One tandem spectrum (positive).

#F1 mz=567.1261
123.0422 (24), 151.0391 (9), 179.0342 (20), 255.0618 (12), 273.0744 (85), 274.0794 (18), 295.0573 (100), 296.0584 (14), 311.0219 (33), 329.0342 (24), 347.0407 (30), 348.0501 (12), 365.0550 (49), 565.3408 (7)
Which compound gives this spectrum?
Best ion formula, uncertain: C30H24NaO10+. Observed at 261 s.

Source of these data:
Organism: Acinonyx jubatus
Instrument: maXis
Health: healthy
Treatment: original diet (Special Beef)
Material: feces
Method: C18 positive ESI maXis
Dataset: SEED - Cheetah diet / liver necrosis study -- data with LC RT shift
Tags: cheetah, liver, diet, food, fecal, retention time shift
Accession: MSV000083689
